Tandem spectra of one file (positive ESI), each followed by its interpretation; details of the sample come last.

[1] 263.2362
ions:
- [263.2366, 100, "precursor"]
- [245.2261, 32, "C18H29+ (H2O lost)"]
- [109.1009, 23, "C8H13+"]
- [95.0851, 21, "C7H11+"]
- [123.1166, 12, "C9H15+"]
- [133.1011, 8, "C10H13+"]
- [121.1010, 8, "C9H13+"]
- [135.1165, 8, "C10H15+"]
- [161.1321, 8, "C12H17+"]
- [147.1164, 7, "C11H15+"]
- [137.1323, 6, "C10H17+"]
- [107.0853, 6, "C8H11+"]
- [149.1320, 5, "C11H17+"]
- [183.0800, 5]
- [163.1478, 5, "C12H19+"]
- [119.0853, 5, "C9H11+"]
- [151.1479, 4, "C11H19+"]
- [175.1479, 4, "C13H19+ (C5H12O lost)"]
- [93.0694, 4, "C7H9+"]
- [165.0699, 3]
- [165.1634, 3, "C12H21+ (C6H10O lost)"]
- [189.1638, 3, "C14H21+ (C4H10O lost)"]
- [137.0956, 3, "C9H13O+"]
- [105.0695, 2, "C8H9+"]
- [181.1590, 2, "C12H21O+ (C6H10 lost)"]
- [151.1112, 2, "C10H15O+"]
- [97.1008, 2, "C7H13+"]
- [111.0808, 2, "C7H11O+"]
-> Composition C18H31O+; not identified further. Estimated probability 1.00. Elutes at 886 s.

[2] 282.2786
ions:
- [282.2793, 100, "precursor"]
- [247.2423, 36, "C18H31+ (H2O + NH3 lost)"]
- [265.2527, 32, "C18H33O+ (NH3 lost)"]
- [97.1010, 13, "C7H13+"]
- [135.1170, 11, "C10H15+"]
- [114.0913, 10, "C6H12NO+"]
- [149.1326, 10, "C11H17+"]
- [111.1168, 9, "C8H15+"]
- [128.1071, 9, "C7H14NO+"]
- [95.0853, 8, "C7H11+"]
- [163.1483, 7]
- [121.1012, 7, "C9H13+"]
- [109.1011, 7, "C8H13+"]
- [142.1228, 6, "C8H16NO+"]
- [100.0755, 6, "C5H10NO+"]
- [177.1639, 5]
- [156.1383, 5, "C9H18NO+"]
- [139.1119, 5, "C9H15O+"]
- [191.1796, 5]
- [111.0803, 5, "C7H11O+"]
- [125.0961, 5, "C8H13O+"]
- [170.1541, 4, "C10H20NO+"]
- [123.1169, 4, "C9H15+"]
- [184.1698, 4, "C11H22NO+ (C7H14 lost)"]
- [212.2012, 4, "C13H26NO+ (C5H10 lost)"]
- [226.2168, 3, "C14H28NO+ (C4H8 lost)"]
- [97.0646, 3, "C6H9O+"]
- [153.1275, 3, "C10H17O+"]
-> A weak lead: FA 18:1 amide, C18H35NO, [M+H]+. Estimated probability 0.61. Elutes at 889 s.

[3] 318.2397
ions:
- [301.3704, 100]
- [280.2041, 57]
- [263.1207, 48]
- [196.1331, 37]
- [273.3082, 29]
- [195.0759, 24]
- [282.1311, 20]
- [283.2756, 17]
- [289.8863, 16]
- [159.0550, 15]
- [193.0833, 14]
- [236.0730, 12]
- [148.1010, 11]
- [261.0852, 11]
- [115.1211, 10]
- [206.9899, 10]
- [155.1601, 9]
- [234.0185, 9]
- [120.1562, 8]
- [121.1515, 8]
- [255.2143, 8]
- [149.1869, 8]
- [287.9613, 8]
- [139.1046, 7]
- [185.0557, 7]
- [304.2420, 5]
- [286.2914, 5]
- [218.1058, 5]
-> Composition C18H33NNaO2+; not identified further. This ion alone may not settle the call. Much of the strong signal is not assigned to this ion. Elutes at 892 s.

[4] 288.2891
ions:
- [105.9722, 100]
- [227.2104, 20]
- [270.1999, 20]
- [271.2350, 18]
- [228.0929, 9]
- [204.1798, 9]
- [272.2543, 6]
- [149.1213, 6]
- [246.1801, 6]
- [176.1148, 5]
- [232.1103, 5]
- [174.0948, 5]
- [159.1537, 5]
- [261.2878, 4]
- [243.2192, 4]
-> Best ion formula, uncertain: C17H38NO2+. Much of the strong signal is not assigned to this ion. Elutes at 893 s.

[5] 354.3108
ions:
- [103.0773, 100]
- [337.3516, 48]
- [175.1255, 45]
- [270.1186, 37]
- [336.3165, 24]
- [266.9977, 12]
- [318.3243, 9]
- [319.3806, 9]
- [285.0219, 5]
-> Reads as siloxane background ion. This scan alone may not settle the call. Estimated probability 0.93. Elutes at 908 s.

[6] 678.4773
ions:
- [133.0858, 100, "C6H13O3+"]
- [291.2318, 71, "C19H31O2+"]
- [247.2058, 36, "C17H27O+"]
- [177.1120, 30, "C8H17O4+"]
- [165.0907, 17, "C10H13O2+"]
- [147.0805, 10, "C10H11O+"]
- [121.0647, 9, "C8H9O+"]
- [273.2214, 8, "C19H29O+"]
- [131.0698, 8, "C6H11O3+"]
- [209.1168, 8, "C12H17O3+"]
- [175.0954, 7, "C8H15O4+"]
- [335.2549, 7]
- [221.1379, 7, "C10H21O5+"]
- [661.4476, 5]
- [184.0742, 4]
- [128.9534, 4]
- [191.1064, 4, "C12H15O2+"]
- [426.1043, 4]
-> Tentatively CCCCCCCCCc1ccc(OCCOCCOCCOCCOCCOCCOCCOCCOCCOCCO)cc1 or a related isomer (C35H64O11, [M+NH4]+). Class: Phenol ethers. Estimated probability 0.52. Elutes at 914 s.
Structure candidates for C35H64O11 [M+NH4]+, most likely first: CCCCCCCCCc1ccc(OCCOCCOCCOCCOCCOCCOCCOCCOCCOCCO)cc1 0.34; CC(C)CC(C)CC(C)c1ccc(OCCOCCOCCOCCOCCOCCOCCOCCOCCOCCO)cc1 0.06; CCC(C)CCC(CC)c1ccc(OCCOCCOCCOCCOCCOCCOCCOCCOCCOCCO)cc1 0.06; CCCCCCC(C)(C)c1ccc(OCCOCCOCCOCCOCCOCCOCCOCCOCCOCCO)cc1 0.04; CC(C)CCCCCCc1ccc(OCCOCCOCCOCCOCCOCCOCCOCCOCCOCCO)cc1 0.03; none of these 0.47

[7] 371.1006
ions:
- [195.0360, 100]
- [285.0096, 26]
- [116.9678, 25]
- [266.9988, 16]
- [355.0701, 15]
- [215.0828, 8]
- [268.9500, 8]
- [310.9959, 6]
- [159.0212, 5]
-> Reads as siloxane background ion. Estimated probability 0.95. Elutes at 921 s.

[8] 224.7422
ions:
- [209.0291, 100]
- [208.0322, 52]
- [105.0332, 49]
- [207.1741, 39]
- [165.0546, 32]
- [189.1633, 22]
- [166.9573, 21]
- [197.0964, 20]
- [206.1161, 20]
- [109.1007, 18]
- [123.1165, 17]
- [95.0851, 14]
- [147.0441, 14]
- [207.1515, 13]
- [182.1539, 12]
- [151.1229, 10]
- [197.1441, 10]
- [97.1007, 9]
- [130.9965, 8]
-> No annotation. Elutes at 923 s.

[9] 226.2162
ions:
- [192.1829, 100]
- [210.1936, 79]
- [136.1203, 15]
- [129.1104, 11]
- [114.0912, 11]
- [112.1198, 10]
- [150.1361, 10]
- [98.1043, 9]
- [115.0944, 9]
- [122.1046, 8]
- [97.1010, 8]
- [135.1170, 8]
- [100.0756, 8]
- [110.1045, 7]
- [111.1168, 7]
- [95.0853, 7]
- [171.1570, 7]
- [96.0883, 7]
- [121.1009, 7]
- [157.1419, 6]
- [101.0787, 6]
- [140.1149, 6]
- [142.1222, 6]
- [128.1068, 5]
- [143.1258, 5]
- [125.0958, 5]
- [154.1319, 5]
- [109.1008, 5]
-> Composition C14H28NO+; not identified further. This scan alone may not settle the call. Much of the strong signal is not assigned to this ion. Elutes at 925 s.

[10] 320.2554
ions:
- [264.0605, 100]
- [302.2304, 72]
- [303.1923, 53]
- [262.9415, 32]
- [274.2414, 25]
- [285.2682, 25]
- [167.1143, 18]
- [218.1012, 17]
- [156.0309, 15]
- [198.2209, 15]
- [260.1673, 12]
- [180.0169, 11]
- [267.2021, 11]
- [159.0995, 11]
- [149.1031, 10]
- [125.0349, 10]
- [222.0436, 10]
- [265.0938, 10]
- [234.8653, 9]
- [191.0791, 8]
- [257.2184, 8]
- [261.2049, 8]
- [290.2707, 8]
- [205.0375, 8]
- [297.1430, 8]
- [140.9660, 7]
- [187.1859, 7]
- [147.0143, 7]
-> Best ion formula, uncertain: C18H35NNaO2+. This ion alone may not settle the call. Much of the strong signal is not assigned to this ion. Elutes at 928 s.

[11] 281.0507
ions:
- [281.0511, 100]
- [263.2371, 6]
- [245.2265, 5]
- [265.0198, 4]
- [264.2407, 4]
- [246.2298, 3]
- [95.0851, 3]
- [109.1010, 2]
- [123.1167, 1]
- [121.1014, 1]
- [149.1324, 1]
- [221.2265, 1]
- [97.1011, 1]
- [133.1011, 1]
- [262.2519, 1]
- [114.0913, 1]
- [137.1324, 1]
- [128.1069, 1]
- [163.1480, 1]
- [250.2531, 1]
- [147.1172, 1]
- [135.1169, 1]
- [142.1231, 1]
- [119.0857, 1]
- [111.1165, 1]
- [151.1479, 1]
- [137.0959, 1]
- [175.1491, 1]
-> Unknown. Elutes at 929 s.

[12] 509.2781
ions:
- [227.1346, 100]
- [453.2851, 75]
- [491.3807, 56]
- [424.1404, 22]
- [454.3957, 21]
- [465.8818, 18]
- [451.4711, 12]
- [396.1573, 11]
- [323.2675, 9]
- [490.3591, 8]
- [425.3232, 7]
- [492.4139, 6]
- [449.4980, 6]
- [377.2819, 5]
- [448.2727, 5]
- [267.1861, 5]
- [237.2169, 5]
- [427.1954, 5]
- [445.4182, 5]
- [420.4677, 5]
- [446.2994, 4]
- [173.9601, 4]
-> Composition C29H43NaO4P+; not identified further. This ion alone may not settle the call. Much of the strong signal is not assigned to this ion. Elutes at 935 s.

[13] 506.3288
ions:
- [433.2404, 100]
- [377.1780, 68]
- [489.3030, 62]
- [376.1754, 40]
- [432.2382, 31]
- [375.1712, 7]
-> Neutral losses: NH3 to 489.3030. Elutes at 950 s.

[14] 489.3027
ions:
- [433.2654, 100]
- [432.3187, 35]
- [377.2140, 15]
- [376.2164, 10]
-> C29H44O4P+; most likely C29H43O4P as [M+H]+. No structure assigned. What was isolated is the M+2 isotope of that ion. Estimated probability 0.83. Elutes at 952 s.

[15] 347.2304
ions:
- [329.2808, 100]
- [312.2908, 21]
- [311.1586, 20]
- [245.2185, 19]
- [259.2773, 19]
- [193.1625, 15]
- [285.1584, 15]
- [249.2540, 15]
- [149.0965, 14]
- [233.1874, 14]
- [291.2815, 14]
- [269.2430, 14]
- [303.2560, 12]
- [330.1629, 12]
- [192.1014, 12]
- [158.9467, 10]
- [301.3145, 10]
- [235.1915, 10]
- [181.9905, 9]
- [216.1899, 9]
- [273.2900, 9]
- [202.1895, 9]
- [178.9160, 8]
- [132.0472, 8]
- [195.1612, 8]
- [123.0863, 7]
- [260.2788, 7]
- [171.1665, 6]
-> Best ion formula, uncertain: C18H32N2NaO3+. This scan alone may not settle the call. Much of the strong signal is not assigned to this ion. Elutes at 970 s.

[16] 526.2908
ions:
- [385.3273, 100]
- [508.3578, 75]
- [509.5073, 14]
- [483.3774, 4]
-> Best ion formula, uncertain: C27H45NO7P+. This scan alone may not settle the call. Much of the strong signal is not assigned to this ion. Elutes at 973 s.

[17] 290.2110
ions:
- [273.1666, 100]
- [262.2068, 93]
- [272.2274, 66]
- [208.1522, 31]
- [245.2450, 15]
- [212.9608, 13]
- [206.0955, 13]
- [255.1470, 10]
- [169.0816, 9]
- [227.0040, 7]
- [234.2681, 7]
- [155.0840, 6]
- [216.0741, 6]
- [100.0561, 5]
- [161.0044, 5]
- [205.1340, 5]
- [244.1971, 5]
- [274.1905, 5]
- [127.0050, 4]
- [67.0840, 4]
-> Composition C18H28NO2+; not identified further. This scan alone may not settle the call. Much of the strong signal is not assigned to this ion. Elutes at 974 s.

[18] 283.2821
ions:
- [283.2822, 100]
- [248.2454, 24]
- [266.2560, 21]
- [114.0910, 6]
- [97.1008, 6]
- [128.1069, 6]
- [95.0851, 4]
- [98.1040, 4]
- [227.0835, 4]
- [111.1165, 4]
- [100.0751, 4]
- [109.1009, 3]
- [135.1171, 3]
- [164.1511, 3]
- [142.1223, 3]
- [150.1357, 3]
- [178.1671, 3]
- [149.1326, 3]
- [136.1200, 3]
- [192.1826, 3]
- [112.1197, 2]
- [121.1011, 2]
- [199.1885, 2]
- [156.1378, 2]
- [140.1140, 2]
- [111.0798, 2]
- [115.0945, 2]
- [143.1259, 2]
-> Composition C18H36NO+; not identified further. What was isolated is the M+1 isotope of that ion. Elutes at 980 s.

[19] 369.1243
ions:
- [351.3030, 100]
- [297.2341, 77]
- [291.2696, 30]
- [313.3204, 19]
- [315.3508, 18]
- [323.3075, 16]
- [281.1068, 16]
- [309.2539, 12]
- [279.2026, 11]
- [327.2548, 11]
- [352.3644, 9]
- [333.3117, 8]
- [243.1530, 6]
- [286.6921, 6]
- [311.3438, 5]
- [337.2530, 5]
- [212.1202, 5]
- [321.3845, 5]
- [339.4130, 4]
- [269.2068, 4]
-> Best ion formula, uncertain: C21H22O4P+. This scan alone may not settle the call. Much of the strong signal is not assigned to this ion. Elutes at 988 s.

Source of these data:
Organism or sample type: Homo sapiens
Instrument: LTQ Orbitrap Velos
Study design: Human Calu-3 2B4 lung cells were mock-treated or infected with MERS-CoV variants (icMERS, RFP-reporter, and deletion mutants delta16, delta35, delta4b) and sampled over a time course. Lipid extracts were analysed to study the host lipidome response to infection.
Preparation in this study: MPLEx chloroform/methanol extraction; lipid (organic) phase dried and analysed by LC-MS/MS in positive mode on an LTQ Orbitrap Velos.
Material: Calu-3 2B4 cells
Method: lipidomics, positive mode
Time: 3 hours
Treatment: icMERS-CoV infection
Dataset: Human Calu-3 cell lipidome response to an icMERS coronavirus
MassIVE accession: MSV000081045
